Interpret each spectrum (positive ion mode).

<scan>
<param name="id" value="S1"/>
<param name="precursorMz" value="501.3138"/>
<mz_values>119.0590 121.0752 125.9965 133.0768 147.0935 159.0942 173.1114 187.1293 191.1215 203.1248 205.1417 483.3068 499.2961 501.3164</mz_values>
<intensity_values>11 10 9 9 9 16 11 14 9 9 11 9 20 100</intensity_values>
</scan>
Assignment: Unknown. Eluted at 225 s.

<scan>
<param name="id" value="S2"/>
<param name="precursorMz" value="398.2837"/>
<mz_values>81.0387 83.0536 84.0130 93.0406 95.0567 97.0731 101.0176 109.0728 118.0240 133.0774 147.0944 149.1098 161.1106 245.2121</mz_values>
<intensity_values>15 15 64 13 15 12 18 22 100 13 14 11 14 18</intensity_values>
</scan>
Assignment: Not annotated. Eluted at 319 s.

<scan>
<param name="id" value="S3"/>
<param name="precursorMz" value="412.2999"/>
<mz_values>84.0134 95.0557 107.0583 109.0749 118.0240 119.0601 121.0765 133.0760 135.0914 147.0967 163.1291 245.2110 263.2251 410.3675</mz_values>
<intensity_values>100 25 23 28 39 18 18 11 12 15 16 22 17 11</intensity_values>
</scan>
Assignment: Small ions: 135.0914 C8H11N2+, 133.0760 C8H9N2+, 121.0765 C7H9N2+, 119.0601 C7H7N2+. Eluted at 352 s.

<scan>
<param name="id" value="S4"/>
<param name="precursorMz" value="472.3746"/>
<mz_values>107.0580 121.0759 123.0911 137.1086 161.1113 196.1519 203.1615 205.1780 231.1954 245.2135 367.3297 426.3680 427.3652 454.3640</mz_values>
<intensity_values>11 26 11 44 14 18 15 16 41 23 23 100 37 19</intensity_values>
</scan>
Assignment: Neutral losses: H2O to 454.3640, CH2O2 to 426.3680. Small ions: 121.0759 C7H9N2+. Eluted at 375 s.

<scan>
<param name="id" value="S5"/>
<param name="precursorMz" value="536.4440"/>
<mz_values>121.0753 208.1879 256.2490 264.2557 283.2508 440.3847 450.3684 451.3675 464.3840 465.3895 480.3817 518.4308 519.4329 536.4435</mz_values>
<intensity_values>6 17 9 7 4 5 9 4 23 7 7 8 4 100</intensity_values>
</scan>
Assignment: Unknown. Eluted at 487 s.

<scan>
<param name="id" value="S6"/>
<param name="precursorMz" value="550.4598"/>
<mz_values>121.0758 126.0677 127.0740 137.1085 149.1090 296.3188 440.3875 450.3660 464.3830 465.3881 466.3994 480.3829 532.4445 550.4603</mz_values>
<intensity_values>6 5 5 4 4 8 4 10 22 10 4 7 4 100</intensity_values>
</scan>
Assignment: Small ions: 121.0758 C7H9N2+. Eluted at 510 s.

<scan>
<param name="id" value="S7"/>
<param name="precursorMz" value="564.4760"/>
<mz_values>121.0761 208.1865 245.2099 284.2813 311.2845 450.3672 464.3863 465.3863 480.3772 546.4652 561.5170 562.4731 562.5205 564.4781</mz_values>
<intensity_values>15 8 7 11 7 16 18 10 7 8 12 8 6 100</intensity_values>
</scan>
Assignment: Neutral losses: H2O to 546.4652. Small ions: 121.0761 C7H9N2+. Eluted at 523 s.

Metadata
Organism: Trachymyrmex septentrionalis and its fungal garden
Instrument: impact HD
Material: fungus garden
Latitude and longitude as deposited: 39.87 N, 74.53 W
Extract: dichloromethane:methanol 2:1
Study: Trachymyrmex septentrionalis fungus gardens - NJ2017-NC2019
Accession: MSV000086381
